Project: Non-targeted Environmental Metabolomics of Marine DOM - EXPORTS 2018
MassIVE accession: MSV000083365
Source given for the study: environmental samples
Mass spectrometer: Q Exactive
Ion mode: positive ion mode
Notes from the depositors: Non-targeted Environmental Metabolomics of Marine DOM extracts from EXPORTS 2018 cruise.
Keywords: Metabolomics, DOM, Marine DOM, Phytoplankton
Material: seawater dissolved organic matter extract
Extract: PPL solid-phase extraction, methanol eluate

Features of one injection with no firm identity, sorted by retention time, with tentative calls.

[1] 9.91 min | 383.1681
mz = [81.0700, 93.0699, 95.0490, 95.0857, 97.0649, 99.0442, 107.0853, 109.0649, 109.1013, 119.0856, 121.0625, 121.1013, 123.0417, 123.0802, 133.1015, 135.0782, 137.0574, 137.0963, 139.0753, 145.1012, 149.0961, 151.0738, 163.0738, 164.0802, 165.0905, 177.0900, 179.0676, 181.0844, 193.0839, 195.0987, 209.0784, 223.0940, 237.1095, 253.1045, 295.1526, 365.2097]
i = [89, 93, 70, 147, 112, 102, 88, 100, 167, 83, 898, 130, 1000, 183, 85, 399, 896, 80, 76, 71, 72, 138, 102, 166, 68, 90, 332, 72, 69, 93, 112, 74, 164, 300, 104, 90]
label = ["C6H9+", "C7H9+", "C6H7O+", "C7H11+", "C6H9O+", "C5H7O2+", "C8H11+", "C7H9O+", "C8H13+", "C9H11+", "C6H10NaO+", "C9H13+", "C5H8NaO2+", "", "C10H13+", "C7H12NaO+", "C6H10NaO2+", "C9H13O+", "C8H11O2+", "C11H13+", "C10H13O+", "C7H12NaO2+", "C8H12NaO2+", "", "C10H13O2+", "", "C8H12NaO3+", "C8H14NaO3+", "C9H14NaO3+", "C9H16NaO3+", "C9H14NaO4+", "C10H16NaO4+", "C11H18NaO4+", "C11H18NaO5+", "C14H24NaO5+ (loss of C3H4O3)", ""]
Which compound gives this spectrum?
Likely formula C17H28O8 ([M+Na]+, ion C17H28NaO8+). Estimated probability 0.79.

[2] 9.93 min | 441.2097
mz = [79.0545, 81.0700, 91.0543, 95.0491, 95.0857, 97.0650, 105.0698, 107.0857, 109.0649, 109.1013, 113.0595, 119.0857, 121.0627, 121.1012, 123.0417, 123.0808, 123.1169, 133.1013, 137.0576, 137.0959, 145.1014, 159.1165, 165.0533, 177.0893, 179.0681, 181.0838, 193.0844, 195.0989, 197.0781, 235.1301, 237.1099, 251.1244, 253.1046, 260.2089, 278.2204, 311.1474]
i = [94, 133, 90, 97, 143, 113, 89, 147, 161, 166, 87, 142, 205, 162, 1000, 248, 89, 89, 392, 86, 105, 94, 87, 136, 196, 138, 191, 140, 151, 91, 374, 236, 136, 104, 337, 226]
label = ["C6H7+", "C6H9+", "C7H7+", "C6H7O+", "C7H11+", "C6H9O+", "C8H9+", "C8H11+", "C7H9O+", "C8H13+", "C6H9O2+", "C9H11+", "C6H10NaO+", "C9H13+", "C5H8NaO2+", "", "C9H15+", "C10H13+", "C6H10NaO2+", "C9H13O+", "C11H13+", "C12H15+", "C7H10NaO3+", "C9H14NaO2+", "C8H12NaO3+", "C8H14NaO3+", "C9H14NaO3+", "C9H16NaO3+", "C8H14NaO4+", "C12H20NaO3+", "C11H18NaO4+", "", "C11H18NaO5+", "", "", "C14H24NaO6+"]
What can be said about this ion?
Likely formula C20H34O9 ([M+Na]+, ion C20H34NaO9+). Estimated probability 0.78.

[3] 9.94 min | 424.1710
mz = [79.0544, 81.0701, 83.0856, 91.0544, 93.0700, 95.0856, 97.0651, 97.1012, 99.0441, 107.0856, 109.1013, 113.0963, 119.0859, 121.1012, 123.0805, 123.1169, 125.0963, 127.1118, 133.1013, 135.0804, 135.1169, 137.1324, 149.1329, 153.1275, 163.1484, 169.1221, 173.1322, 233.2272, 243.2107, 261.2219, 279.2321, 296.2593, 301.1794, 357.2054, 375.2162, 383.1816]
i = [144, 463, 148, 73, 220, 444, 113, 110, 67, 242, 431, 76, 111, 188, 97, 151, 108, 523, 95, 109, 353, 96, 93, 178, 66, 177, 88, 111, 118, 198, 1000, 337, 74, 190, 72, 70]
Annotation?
Low-mass fragments fit 173.1322 C13H17+, 169.1221 C10H17O2+, 163.1484 C12H19+, 153.1275 C10H17O+, 149.1329 C11H17+, 137.1324 C10H17+, 135.1169 C10H15+, 135.0804 C9H11O+, 133.1013 C10H13+, 127.1118 C8H15O+, 125.0963 C8H13O+, 123.1169 C9H15+, 121.1012 C9H13+, 119.0859 C9H11+, 113.0963 C7H13O+, 109.1013 C8H13+, 107.0856 C8H11+, 99.0441 C5H7O2+, 97.1012 C7H13+, 97.0651 C6H9O+, 95.0856 C7H11+, 93.0700 C7H9+, 91.0544 C7H7+, 83.0856 C6H11+, 81.0701 C6H9+, 79.0544 C6H7+. No formula scored well. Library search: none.

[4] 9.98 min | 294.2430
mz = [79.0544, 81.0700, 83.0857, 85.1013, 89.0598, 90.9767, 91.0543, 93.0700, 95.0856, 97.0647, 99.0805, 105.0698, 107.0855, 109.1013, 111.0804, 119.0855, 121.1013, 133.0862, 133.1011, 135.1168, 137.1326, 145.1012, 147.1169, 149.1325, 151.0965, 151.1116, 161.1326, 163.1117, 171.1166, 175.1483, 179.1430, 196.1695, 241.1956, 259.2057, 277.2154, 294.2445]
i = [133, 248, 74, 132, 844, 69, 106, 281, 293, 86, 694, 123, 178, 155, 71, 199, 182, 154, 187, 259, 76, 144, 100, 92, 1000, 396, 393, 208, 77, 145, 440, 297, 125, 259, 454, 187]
label = ["C6H7+", "C6H9+", "C6H11+", "C6H13+", "", "", "C7H7+", "C7H9+", "C7H11+", "C6H9O+", "C6H11O+", "C8H9+", "C8H11+", "C8H13+", "C7H11O+", "C9H11+", "C9H13+", "", "C10H13+", "C10H15+", "C10H17+", "C11H13+", "C11H15+", "C11H17+", "", "C10H15O+", "C12H17+", "C11H15O+", "", "C13H19+", "C12H19O+", "C12H22NO+ (loss of C6H10O)", "C18H25+ (loss of 2 H2O + NH3)", "C18H27O+ (loss of H2O + NH3)", "C18H29O2+ (loss of NH3)", "C18H32NO2+ precursor"]
Annotation?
Ion formula C18H32NO2+; adduct and structure open. Estimated probability 0.91.

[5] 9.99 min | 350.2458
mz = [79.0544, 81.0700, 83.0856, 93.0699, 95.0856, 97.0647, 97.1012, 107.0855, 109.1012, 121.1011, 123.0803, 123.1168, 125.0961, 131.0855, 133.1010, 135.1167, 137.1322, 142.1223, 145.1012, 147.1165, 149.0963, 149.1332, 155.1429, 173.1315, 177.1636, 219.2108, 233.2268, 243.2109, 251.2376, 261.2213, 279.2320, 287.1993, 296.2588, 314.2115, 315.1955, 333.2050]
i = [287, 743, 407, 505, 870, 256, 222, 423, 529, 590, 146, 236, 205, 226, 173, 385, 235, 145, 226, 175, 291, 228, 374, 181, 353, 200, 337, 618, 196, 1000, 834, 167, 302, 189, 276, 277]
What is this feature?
Low-mass fragments fit 155.1429 C10H19O+, 149.1332 C11H17+, 149.0963 C10H13O+, 147.1165 C11H15+, 145.1012 C11H13+, 137.1322 C10H17+, 135.1167 C10H15+, 133.1010 C10H13+, 131.0855 C10H11+, 125.0961 C8H13O+, 123.1168 C9H15+, 121.1011 C9H13+, 109.1012 C8H13+, 107.0855 C8H11+, 97.1012 C7H13+, 97.0647 C6H9O+, 95.0856 C7H11+, 93.0699 C7H9+, 83.0856 C6H11+, 81.0700 C6H9+, 79.0544 C6H7+. No formula scored well. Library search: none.

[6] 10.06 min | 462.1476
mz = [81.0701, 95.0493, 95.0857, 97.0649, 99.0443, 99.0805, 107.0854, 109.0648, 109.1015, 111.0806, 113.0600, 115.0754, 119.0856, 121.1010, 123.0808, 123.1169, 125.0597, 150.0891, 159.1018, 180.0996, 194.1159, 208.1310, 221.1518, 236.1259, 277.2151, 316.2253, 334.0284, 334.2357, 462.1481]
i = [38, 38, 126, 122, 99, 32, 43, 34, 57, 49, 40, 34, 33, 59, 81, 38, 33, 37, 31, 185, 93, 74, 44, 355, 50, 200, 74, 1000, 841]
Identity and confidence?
Low-mass fragments fit 121.1010 C9H13+, 109.1015 C8H13+, 99.0443 C5H7O2+, 97.0649 C6H9O+, 95.0857 C7H11+. No formula scored well. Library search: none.

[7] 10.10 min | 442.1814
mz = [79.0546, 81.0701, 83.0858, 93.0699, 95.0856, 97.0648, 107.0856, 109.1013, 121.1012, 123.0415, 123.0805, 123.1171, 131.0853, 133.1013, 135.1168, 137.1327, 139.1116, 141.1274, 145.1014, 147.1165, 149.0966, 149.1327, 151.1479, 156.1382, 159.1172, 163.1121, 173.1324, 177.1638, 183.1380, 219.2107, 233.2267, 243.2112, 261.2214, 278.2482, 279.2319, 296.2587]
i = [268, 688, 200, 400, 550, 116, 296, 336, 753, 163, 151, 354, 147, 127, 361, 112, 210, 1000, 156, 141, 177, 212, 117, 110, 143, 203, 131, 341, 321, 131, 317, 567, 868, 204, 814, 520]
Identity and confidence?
Low-mass fragments fit 173.1324 C13H17+, 163.1121 C11H15O+, 159.1172 C12H15+, 156.1382 C9H18NO+, 151.1479 C11H19+, 149.1327 C11H17+, 149.0966 C10H13O+, 147.1165 C11H15+, 145.1014 C11H13+, 141.1274 C9H17O+, 139.1116 C9H15O+, 137.1327 C10H17+, 135.1168 C10H15+, 133.1013 C10H13+, 131.0853 C10H11+, 123.1171 C9H15+, 121.1012 C9H13+, 109.1013 C8H13+, 107.0856 C8H11+, 97.0648 C6H9O+, 95.0856 C7H11+, 93.0699 C7H9+, 83.0858 C6H11+, 81.0701 C6H9+, 79.0546 C6H7+. Ranked ion formulas (unconfirmed): C21H33NO5PS+ (score 0.11, explains 95%). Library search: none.

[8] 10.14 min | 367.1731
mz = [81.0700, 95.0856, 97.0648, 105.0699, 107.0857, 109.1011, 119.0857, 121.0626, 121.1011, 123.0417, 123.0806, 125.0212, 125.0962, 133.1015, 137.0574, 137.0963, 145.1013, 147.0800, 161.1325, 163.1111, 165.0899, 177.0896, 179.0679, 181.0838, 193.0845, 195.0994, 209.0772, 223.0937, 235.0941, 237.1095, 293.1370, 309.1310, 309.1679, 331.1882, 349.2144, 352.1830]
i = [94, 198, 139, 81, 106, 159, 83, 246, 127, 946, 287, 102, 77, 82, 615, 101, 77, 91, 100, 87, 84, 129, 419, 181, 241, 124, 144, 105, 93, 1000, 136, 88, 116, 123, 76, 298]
label = ["C6H9+", "C7H11+", "C6H9O+", "C8H9+", "C8H11+", "C8H13+", "C9H11+", "C6H10NaO+", "C9H13+", "C5H8NaO2+", "", "C4H6NaO3+", "C8H13O+", "C10H13+", "C6H10NaO2+", "C9H13O+", "C11H13+", "C10H11O+", "C12H17+", "C11H15O+", "", "C9H14NaO2+", "C8H12NaO3+", "C8H14NaO3+", "C9H14NaO3+", "C9H16NaO3+", "", "C10H16NaO4+", "C11H16NaO4+", "C11H18NaO4+", "C14H22NaO5+ (loss of C3H6O2)", "C14H22NaO6+ (loss of C3H6O)", "C15H26NaO5+ (loss of C2H2O2)", "", "", ""]
Annotation?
Best ion formula, uncertain: C17H28NaO7+. Estimated probability 0.76.

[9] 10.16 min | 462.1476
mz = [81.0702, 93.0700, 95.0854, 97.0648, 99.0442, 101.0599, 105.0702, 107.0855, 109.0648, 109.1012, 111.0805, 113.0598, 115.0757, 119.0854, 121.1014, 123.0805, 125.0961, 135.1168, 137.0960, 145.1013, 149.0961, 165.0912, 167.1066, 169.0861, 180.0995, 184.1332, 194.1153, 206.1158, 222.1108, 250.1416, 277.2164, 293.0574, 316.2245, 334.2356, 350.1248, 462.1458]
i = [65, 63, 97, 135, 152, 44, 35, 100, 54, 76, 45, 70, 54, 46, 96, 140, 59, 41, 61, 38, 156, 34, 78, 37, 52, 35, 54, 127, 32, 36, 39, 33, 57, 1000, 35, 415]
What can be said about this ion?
Low-mass fragments fit 149.0961 C10H13O+, 137.0960 C9H13O+, 125.0961 C8H13O+, 121.1014 C9H13+, 115.0757 C6H11O2+, 113.0598 C6H9O2+, 109.1012 C8H13+, 109.0648 C7H9O+, 107.0855 C8H11+, 99.0442 C5H7O2+, 97.0648 C6H9O+, 95.0854 C7H11+, 93.0700 C7H9+, 81.0702 C6H9+. No formula scored well. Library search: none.

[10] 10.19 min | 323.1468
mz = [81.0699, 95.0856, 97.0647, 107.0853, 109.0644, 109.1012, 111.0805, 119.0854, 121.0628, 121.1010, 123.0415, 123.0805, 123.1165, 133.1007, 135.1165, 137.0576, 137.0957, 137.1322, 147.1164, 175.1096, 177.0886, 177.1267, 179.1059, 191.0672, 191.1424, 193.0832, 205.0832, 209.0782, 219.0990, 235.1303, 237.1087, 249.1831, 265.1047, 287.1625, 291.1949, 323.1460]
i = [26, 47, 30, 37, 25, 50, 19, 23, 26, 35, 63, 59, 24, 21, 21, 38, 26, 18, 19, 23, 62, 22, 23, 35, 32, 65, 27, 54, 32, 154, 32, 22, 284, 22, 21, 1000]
label = ["C6H9+", "C7H11+", "C6H9O+", "C8H11+", "C7H9O+", "C8H13+", "C7H11O+", "C9H11+", "C6H10NaO+", "C9H13+", "C5H8NaO2+", "", "C9H15+", "C10H13+", "C10H15+", "C6H10NaO2+", "C9H13O+", "C10H17+", "C11H15+", "C10H16NaO+", "C9H14NaO2+", "C12H17O+", "C11H15O2+", "C9H12NaO3+", "C13H19O+", "C9H14NaO3+", "C10H14NaO3+", "C9H14NaO4+", "C11H16NaO3+", "C12H20NaO3+ (loss of C3H4O3)", "", "", "C12H18NaO5+ (loss of C3H6O)", "", "", "C15H24NaO6+ precursor"]
Best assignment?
Likely formula C15H24O6 ([M+Na]+, ion C15H24NaO6+). Estimated probability 0.82.

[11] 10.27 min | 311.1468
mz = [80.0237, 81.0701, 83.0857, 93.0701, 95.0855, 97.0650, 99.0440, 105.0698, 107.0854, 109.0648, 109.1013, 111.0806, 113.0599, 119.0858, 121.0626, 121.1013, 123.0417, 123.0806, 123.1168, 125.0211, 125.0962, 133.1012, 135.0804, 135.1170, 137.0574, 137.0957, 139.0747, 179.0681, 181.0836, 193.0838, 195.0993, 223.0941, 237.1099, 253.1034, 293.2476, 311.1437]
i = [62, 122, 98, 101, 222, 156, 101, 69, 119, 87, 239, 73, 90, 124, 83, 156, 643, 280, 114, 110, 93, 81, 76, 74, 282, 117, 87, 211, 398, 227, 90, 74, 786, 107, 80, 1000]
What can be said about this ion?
Low-mass fragments fit 135.1170 C10H15+, 135.0804 C9H11O+, 133.1012 C10H13+, 125.0962 C8H13O+, 123.1168 C9H15+, 121.1013 C9H13+, 119.0858 C9H11+, 113.0599 C6H9O2+, 111.0806 C7H11O+, 109.1013 C8H13+, 109.0648 C7H9O+, 107.0854 C8H11+, 105.0698 C8H9+, 99.0440 C5H7O2+, 97.0650 C6H9O+, 95.0855 C7H11+, 93.0701 C7H9+, 83.0857 C6H11+, 81.0701 C6H9+. Ranked ion formulas (unconfirmed): C14H24NaO6+ (score 0.13, explains 96%). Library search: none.

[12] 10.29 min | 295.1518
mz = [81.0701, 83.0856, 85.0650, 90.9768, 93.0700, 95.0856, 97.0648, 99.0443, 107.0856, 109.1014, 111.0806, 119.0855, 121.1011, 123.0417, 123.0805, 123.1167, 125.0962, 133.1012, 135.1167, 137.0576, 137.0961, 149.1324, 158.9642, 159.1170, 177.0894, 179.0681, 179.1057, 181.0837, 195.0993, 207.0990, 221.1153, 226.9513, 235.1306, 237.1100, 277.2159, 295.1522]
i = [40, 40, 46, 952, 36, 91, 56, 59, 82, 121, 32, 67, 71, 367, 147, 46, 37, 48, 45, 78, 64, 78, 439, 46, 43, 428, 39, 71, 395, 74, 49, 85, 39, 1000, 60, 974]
label = ["C6H9+", "C6H11+", "C5H9O+", "", "", "C7H11+", "C6H9O+", "C5H7O2+", "C8H11+", "C8H13+", "", "C9H11+", "C9H13+", "C5H8NaO2+", "", "C9H15+", "", "C10H13+", "C10H15+", "C6H10NaO2+", "C9H13O+", "C11H17+", "", "C12H15+", "C9H14NaO2+", "C8H12NaO3+", "", "C8H14NaO3+", "C9H16NaO3+", "C10H16NaO3+ (loss of C4H8O2)", "C11H18NaO3+ (loss of C3H6O2)", "", "", "C11H18NaO4+ (loss of C3H6O)", "", "C14H24NaO5+ precursor"]
Annotation?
Best ion formula, uncertain: C14H24NaO5+. Estimated probability 0.58.

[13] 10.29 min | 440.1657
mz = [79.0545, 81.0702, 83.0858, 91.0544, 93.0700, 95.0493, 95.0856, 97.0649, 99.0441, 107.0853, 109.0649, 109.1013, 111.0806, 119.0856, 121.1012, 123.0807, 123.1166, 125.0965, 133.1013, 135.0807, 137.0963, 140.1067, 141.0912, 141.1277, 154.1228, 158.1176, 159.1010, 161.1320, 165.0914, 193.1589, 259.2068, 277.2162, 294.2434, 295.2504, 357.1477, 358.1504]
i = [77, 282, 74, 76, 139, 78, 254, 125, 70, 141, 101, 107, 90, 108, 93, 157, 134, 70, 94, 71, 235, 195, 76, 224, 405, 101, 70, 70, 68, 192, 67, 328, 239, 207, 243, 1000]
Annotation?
Low-mass fragments fit 165.0914 C10H13O2+, 158.1176 C8H16NO2+, 154.1228 C9H16NO+, 141.1277 C9H17O+, 141.0912 C8H13O2+, 137.0963 C9H13O+, 135.0807 C9H11O+, 133.1013 C10H13+, 125.0965 C8H13O+, 123.1166 C9H15+, 121.1012 C9H13+, 119.0856 C9H11+, 111.0806 C7H11O+, 109.1013 C8H13+, 109.0649 C7H9O+, 107.0853 C8H11+, 99.0441 C5H7O2+, 97.0649 C6H9O+, 95.0856 C7H11+, 95.0493 C6H7O+, 93.0700 C7H9+, 91.0544 C7H7+, 83.0858 C6H11+, 81.0702 C6H9+, 79.0545 C6H7+. No formula scored well. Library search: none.

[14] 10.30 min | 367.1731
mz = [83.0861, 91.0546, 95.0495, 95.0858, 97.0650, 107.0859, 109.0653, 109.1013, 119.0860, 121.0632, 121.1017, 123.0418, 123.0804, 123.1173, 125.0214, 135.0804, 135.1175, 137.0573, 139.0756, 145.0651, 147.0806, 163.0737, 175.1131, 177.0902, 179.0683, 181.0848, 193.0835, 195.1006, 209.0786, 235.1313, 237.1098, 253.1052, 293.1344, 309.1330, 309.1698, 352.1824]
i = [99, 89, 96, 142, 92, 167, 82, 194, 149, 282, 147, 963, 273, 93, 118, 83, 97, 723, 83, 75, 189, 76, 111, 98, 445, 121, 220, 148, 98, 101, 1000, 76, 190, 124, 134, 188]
label = ["C6H11+", "C7H7+", "C6H7O+", "C7H11+", "C6H9O+", "C8H11+", "C7H9O+", "C8H13+", "C9H11+", "C6H10NaO+", "C9H13+", "C5H8NaO2+", "", "C9H15+", "C4H6NaO3+", "C9H11O+", "C10H15+", "C6H10NaO2+", "C8H11O2+", "C10H9O+", "C10H11O+", "C8H12NaO2+", "", "C11H13O2+", "C8H12NaO3+", "", "C9H14NaO3+", "", "C9H14NaO4+", "C12H20NaO3+", "C11H18NaO4+", "C11H18NaO5+", "", "", "C17H25O5+ (loss of H3NaO2)", ""]
Best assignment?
Likely formula C17H28O7 ([M+Na]+, ion C17H28NaO7+). Estimated probability 0.80.

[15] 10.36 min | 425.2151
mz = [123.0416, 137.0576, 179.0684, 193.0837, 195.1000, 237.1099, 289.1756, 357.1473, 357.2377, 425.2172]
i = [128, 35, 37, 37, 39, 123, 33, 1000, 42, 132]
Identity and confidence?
Likely formula C20H34O8 ([M+Na]+, ion C20H34NaO8+). Some main peaks are unassigned, so the spectrum may be mixed.

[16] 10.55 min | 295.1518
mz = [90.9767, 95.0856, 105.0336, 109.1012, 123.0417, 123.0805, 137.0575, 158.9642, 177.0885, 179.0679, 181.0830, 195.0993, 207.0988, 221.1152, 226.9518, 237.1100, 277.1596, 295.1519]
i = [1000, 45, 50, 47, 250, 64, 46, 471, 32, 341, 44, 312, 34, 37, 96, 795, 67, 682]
label = ["", "C7H11+", "C7H5O+", "C8H13+", "C5H8NaO2+", "", "C6H10NaO2+", "", "", "C8H12NaO3+", "C8H14NaO3+", "C9H16NaO3+", "", "", "", "C11H18NaO4+ (loss of C3H6O)", "", "C14H24NaO5+ precursor"]
Identity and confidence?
Best ion formula, uncertain: C14H24NaO5+. Estimated probability 0.58.
